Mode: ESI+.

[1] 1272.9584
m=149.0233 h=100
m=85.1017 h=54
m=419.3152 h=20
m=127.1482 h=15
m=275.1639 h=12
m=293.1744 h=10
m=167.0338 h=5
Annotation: By mass alone: 127.1482 C9H19+, 85.1017 C6H13+. No confident formula. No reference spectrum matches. Observed at 498 s.

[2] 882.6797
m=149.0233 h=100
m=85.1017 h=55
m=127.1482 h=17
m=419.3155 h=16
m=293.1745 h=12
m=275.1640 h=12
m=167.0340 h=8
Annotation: By mass alone: 127.1482 C9H19+, 85.1017 C6H13+. No confident formula. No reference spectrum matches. Observed at 499 s.

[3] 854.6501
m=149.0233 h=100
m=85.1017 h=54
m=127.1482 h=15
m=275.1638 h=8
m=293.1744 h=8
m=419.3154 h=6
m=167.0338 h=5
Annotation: Ion formula probably C52H88NO8+. Another ion of the same compound would help confirm this. Observed at 499 s.
Annotated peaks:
85.1017 = C6H13+
127.1482 = C9H19+
149.0233 = C8H5O3+
167.0338 = C8H7O4+
275.1638 = C17H23O3+
293.1744 = C17H25O4+
419.3154 = C26H43O4+

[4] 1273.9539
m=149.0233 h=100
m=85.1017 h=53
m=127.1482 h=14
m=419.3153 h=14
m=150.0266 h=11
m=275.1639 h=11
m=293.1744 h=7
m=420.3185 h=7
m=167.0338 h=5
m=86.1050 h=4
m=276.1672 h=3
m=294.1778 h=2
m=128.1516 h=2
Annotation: By mass alone: 127.1482 C9H19+, 85.1017 C6H13+. No confident formula. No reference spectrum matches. Observed at 499 s.

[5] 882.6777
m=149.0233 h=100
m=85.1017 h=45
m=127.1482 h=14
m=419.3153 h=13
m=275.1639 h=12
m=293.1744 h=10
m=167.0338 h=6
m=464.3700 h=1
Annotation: By mass alone: 127.1482 C9H19+, 85.1017 C6H13+. No confident formula. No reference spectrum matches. Observed at 501 s.

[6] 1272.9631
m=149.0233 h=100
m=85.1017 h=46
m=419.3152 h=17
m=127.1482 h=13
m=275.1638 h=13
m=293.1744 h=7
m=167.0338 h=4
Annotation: By mass alone: 127.1482 C9H19+, 85.1017 C6H13+. No confident formula. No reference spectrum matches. Observed at 502 s.

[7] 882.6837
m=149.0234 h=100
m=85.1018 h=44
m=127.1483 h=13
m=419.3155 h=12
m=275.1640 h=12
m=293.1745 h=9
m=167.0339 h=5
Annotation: Likely formula C27H44O4 ([2M+NH4]+, ion C54H92NO8+). Another ion of the same compound would help confirm this. Observed at 502 s.
Annotated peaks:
85.1018 = C6H13+
127.1483 = C9H19+
149.0234 = C8H5O3+
167.0339 = C8H7O4+
275.1640 = C17H23O3+
293.1745 = C17H25O4+
419.3155 = C26H43O4+

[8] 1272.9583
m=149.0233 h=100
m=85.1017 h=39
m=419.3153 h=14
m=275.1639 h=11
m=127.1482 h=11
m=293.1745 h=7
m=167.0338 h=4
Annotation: By mass alone: 127.1482 C9H19+, 85.1017 C6H13+. No confident formula. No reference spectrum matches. Observed at 503 s.

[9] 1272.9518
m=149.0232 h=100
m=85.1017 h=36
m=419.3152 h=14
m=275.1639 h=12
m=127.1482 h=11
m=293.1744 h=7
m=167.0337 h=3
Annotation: By mass alone: 127.1482 C9H19+, 85.1017 C6H13+. No confident formula. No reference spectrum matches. Observed at 503 s.

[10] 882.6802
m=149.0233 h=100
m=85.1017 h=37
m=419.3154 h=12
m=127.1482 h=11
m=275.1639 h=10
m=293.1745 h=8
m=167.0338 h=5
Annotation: Ion formula probably C54H92NO8+. Another ion of the same compound would help confirm this. Observed at 504 s.
Annotated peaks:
85.1017 = C6H13+
127.1482 = C9H19+
149.0233 = C8H5O3+
167.0338 = C8H7O4+
275.1639 = C17H23O3+
293.1745 = C17H25O4+
419.3154 = C26H43O4+

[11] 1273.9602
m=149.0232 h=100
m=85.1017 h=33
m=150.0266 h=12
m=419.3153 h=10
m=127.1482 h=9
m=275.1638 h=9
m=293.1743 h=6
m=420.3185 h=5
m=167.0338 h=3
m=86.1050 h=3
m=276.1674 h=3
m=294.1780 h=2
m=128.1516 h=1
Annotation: By mass alone: 127.1482 C9H19+, 85.1017 C6H13+. No confident formula. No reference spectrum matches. Observed at 504 s.

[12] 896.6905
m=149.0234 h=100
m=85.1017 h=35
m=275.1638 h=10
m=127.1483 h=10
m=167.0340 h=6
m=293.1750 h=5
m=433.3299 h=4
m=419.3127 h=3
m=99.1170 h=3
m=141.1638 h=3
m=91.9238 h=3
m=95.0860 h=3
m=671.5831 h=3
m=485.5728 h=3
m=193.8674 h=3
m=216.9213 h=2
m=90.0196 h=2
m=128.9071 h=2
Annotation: By mass alone: 127.1483 C9H19+, 85.1017 C6H13+. No confident formula. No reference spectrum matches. Observed at 524 s.

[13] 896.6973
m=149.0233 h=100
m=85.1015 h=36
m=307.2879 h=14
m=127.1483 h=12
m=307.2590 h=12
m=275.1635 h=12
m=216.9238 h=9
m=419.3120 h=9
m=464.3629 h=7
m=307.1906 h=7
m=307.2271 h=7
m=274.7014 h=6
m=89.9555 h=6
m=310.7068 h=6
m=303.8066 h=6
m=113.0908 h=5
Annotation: By mass alone: 127.1483 C9H19+, 85.1015 C6H13+. No confident formula. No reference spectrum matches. Observed at 530 s.

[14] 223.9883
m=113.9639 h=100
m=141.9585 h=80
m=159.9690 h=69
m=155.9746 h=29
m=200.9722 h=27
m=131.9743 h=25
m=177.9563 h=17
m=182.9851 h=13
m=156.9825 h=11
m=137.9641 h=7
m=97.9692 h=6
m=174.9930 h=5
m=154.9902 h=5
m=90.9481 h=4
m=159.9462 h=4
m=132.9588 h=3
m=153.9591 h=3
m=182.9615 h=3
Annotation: Reads as inorganic or metal-containing ion. Observed at 542 s.

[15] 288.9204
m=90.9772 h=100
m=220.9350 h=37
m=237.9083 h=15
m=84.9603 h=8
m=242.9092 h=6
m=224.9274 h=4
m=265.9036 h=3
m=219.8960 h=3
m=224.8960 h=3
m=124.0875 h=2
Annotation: Reads as inorganic or metal-containing ion. Observed at 542 s.

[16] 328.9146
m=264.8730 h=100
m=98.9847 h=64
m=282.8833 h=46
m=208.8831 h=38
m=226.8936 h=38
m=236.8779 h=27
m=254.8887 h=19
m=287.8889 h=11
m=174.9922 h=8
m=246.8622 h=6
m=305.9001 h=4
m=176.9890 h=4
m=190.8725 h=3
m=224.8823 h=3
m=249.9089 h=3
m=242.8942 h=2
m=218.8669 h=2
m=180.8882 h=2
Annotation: Reads as inorganic or metal-containing ion. Observed at 543 s.

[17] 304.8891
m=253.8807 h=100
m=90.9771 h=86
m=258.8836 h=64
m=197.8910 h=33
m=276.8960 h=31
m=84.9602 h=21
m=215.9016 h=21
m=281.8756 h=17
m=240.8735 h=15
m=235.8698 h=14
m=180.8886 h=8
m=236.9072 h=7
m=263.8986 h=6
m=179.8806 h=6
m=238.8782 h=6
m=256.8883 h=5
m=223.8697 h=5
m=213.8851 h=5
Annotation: Reads as inorganic or metal-containing ion. Observed at 543 s.

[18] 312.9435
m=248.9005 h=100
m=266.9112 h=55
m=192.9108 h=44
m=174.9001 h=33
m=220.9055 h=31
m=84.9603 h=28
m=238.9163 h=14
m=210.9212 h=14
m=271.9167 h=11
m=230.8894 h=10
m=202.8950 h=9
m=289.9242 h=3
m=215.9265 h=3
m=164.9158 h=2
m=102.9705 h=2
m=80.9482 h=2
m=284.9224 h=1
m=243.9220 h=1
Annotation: Reads as inorganic or metal-containing ion. Observed at 544 s.

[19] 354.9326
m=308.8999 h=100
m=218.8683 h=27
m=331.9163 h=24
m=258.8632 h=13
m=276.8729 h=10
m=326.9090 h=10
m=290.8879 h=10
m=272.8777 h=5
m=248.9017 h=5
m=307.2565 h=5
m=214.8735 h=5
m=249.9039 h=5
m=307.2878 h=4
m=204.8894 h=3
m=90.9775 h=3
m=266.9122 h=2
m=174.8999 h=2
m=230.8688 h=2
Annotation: Reads as inorganic or metal-containing ion. Observed at 545 s.

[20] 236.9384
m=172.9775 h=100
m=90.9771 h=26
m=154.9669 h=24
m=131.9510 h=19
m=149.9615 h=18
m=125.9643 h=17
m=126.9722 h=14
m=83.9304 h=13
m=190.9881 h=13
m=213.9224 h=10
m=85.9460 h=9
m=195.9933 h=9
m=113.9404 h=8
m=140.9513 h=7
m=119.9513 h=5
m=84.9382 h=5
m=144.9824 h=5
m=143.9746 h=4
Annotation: Reads as inorganic or metal-containing ion. Observed at 546 s.

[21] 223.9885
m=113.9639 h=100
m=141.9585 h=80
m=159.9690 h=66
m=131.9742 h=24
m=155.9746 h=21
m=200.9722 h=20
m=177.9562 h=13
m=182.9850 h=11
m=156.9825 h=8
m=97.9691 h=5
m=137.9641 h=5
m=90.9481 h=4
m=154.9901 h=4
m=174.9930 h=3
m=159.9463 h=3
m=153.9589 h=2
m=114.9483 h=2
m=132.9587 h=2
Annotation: Reads as inorganic or metal-containing ion. Observed at 547 s.

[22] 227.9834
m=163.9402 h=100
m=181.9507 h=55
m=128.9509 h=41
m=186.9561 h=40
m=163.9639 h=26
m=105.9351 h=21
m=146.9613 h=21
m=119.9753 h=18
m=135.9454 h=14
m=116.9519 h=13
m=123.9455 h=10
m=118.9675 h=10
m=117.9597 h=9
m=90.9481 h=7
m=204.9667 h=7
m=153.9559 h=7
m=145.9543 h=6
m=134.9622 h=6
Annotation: Reads as inorganic or metal-containing ion. Observed at 547 s.

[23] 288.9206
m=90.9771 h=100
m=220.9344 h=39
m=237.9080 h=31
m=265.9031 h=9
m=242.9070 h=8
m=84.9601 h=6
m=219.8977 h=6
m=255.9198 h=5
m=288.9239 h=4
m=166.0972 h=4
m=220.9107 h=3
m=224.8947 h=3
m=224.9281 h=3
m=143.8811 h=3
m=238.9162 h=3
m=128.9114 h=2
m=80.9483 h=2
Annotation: Reads as inorganic or metal-containing ion. Observed at 547 s.

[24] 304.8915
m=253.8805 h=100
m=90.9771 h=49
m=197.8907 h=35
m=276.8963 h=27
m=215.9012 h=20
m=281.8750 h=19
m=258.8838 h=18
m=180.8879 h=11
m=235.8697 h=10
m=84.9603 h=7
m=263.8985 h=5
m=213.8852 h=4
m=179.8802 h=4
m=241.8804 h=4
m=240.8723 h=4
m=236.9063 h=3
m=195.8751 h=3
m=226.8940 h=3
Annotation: Reads as inorganic or metal-containing ion. Observed at 548 s.

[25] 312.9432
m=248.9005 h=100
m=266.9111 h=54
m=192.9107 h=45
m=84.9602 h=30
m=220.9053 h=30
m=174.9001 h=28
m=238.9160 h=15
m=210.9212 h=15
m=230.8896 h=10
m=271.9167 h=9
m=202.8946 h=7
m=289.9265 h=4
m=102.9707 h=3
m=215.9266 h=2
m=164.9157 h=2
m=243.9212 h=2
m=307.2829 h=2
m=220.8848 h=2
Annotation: Reads as inorganic or metal-containing ion. Observed at 549 s.

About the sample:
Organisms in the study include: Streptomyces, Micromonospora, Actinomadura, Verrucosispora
Acquired on: Q Exactive
Strain: PTE-054
Time: 7 days
Medium: medium A1
Method: Q Exactive, C18, positive mode
Material: bacterial culture crude extract
Extract: ethyl acetate
Data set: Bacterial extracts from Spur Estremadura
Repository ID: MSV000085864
